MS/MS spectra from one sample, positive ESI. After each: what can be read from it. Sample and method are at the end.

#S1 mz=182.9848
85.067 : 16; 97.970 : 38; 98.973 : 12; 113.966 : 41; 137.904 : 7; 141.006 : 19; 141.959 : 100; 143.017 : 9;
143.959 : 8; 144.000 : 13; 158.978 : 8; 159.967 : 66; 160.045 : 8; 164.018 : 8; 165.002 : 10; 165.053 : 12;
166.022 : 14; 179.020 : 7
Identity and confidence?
Likely inorganic or metal-containing ion. Estimated probability 0.80. RT 86 s.

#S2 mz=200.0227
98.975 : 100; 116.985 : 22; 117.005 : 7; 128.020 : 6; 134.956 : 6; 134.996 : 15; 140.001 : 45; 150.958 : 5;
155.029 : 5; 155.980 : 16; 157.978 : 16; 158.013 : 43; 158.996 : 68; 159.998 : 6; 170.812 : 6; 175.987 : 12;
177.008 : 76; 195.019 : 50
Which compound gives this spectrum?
Probably not a sample metabolite as such: calcium adduct ion, CaC6H10NO4+. Estimated probability 0.97. RT 87 s.

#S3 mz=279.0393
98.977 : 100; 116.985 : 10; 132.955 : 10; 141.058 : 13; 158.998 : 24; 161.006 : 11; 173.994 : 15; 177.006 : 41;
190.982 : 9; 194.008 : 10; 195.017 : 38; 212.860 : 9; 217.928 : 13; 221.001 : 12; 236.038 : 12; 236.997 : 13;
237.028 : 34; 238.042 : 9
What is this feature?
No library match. Formula candidates: C6H17O8P2+ (score 0.17, explains 60%). Mass differences fit C2H2O to 237.028, C6H12O6 to 98.977. RT 87 s.

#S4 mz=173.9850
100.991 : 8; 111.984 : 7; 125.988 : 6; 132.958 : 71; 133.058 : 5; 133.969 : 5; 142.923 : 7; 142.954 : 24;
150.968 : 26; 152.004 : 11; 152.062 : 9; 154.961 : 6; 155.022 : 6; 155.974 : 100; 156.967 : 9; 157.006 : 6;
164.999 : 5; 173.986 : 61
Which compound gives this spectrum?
Likely inorganic or metal-containing ion. Estimated probability 0.80. RT 92 s.

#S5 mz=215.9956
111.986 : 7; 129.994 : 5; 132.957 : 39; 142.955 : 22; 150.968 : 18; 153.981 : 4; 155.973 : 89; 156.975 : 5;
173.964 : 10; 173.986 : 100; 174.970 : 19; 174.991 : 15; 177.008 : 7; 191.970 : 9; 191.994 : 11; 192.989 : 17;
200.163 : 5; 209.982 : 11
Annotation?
Likely inorganic or metal-containing ion. Estimated probability 0.80. RT 100 s.

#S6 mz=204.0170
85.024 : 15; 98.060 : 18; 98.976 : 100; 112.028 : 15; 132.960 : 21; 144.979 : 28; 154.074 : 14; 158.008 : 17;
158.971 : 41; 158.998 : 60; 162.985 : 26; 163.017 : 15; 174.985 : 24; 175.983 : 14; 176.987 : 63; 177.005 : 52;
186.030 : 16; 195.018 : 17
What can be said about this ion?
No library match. No confident formula. Mass differences fit HCN to 177.005. RT 102 s.

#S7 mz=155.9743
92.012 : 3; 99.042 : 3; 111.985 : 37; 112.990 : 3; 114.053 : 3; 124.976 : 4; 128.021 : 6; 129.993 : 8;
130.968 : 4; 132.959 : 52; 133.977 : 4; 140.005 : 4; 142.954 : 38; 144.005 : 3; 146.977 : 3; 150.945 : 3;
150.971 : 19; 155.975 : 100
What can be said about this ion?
Likely inorganic or metal-containing ion. Estimated probability 0.80. RT 105 s.

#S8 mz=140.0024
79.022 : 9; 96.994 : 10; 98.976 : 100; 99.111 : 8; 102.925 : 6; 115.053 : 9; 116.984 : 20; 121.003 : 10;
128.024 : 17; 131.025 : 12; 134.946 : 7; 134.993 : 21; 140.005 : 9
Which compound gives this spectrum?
Likely inorganic or metal-containing ion. This scan alone may not settle the call. Estimated probability 0.78. RT 108 s.

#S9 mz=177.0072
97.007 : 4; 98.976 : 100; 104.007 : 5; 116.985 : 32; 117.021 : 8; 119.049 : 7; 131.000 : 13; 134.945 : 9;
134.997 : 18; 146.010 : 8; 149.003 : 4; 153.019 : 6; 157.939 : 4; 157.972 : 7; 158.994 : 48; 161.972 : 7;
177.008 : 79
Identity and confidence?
Likely inorganic or metal-containing ion. Estimated probability 0.80. RT 109 s.

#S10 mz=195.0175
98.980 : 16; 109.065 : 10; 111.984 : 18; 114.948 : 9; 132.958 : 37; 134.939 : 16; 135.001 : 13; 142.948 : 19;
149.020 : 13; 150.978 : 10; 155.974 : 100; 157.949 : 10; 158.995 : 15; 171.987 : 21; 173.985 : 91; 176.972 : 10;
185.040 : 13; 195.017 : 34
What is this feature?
Likely inorganic or metal-containing ion. This scan alone may not settle the call. Estimated probability 0.78. RT 109 s.

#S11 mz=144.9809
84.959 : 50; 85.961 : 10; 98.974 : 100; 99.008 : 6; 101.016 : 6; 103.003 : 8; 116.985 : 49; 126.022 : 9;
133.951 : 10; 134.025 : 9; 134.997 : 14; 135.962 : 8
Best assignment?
Likely inorganic or metal-containing ion. Estimated probability 0.80. RT 111 s.

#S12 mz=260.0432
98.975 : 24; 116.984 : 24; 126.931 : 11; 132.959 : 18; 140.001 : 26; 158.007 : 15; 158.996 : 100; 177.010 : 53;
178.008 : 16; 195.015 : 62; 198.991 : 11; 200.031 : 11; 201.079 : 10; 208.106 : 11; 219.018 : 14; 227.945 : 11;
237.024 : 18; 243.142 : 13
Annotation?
Probably not a sample metabolite as such: calcium adduct ion, CaC8H14NO6+. This scan alone may not settle the call. Estimated probability 0.93. RT 114 s.

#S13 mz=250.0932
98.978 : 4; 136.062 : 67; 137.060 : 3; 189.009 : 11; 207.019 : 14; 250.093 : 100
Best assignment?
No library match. No confident formula. RT 116 s.

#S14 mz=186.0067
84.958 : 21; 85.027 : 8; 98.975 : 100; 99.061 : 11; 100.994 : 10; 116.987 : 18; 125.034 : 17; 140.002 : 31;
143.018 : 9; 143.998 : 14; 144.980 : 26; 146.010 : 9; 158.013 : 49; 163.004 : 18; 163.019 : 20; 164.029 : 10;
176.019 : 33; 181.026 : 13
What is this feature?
Probably not a sample metabolite as such: calcium adduct ion, CaC6H7N2ONa+. Estimated probability 0.91. RT 120 s.

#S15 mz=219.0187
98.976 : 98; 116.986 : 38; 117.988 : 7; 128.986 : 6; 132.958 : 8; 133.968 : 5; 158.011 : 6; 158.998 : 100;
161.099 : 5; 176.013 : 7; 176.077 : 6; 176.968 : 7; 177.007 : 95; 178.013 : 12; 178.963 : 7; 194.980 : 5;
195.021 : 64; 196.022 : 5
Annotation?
Likely metal adduct ion. Estimated probability 0.79. RT 123 s.

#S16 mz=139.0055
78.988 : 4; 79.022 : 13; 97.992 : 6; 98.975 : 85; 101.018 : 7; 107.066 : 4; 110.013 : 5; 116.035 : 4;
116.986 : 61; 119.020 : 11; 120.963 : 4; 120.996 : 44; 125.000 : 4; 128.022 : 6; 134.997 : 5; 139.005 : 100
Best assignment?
Tentative composition C3H7O4S+. This scan alone may not settle the call. Estimated probability 0.80. RT 125 s.
Peak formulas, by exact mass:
- 98.975 H3O4S+ loss of C3H4
- 120.996 C3H5O3S+ loss of H2O
- 139.005 C3H7O4S+ (precursor)

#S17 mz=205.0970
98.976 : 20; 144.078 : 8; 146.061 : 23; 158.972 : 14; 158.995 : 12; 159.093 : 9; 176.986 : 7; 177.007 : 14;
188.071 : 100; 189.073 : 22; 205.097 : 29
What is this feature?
Ion C11H13N2O2+, likely [M+H]+ of C11H12N2O2; structure open. RT 126 s.

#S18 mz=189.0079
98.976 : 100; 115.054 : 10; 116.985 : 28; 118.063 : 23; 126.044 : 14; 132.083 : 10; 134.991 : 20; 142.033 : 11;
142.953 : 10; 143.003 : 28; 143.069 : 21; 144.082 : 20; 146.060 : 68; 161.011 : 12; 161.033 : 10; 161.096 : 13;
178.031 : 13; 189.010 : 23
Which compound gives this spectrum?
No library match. No confident formula. Mass differences fit CH2O2 to 143.003. RT 126 s.

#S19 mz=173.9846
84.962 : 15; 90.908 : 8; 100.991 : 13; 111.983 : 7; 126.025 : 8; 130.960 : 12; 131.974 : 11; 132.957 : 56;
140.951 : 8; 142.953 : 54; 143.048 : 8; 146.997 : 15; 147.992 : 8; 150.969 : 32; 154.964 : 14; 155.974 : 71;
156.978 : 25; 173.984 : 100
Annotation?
Likely inorganic or metal-containing ion. Estimated probability 0.80. RT 129 s.

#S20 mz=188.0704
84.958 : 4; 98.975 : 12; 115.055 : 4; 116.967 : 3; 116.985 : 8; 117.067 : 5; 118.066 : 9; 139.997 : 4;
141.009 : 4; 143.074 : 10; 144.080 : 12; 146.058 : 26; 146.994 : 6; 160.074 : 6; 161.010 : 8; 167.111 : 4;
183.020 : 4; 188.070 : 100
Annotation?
Composition C11H10NO2+; not identified further. RT 130 s.

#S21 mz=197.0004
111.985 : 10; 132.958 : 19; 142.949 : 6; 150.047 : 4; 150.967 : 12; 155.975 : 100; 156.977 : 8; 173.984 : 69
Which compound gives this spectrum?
Likely inorganic or metal-containing ion. Estimated probability 0.80. RT 131 s.

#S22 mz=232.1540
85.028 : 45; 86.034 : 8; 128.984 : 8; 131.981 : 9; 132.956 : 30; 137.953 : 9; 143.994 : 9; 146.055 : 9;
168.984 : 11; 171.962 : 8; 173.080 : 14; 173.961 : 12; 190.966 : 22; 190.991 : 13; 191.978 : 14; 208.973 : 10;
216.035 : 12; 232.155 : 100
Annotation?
Tentative composition C11H22NO4+. RT 133 s.

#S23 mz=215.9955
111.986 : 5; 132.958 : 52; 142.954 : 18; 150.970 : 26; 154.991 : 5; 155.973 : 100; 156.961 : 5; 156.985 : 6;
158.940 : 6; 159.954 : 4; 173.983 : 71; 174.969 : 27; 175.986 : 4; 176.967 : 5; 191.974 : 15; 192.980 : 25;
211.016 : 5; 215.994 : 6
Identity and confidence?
Likely inorganic or metal-containing ion. Estimated probability 0.80. RT 134 s.

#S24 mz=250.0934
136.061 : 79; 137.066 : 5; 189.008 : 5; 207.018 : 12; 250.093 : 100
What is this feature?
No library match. No confident formula. RT 137 s.

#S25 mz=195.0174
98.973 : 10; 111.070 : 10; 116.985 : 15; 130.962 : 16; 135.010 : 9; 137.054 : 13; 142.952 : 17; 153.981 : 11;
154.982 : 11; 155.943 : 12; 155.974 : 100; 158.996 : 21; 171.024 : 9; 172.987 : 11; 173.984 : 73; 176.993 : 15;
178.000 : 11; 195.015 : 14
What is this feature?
Likely inorganic or metal-containing ion. This scan alone may not settle the call. Estimated probability 0.77. RT 140 s.

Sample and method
Organism or sample type: Mus musculus
Mass spectrometer: maXis
Health: autism spectrum disorder model
Project: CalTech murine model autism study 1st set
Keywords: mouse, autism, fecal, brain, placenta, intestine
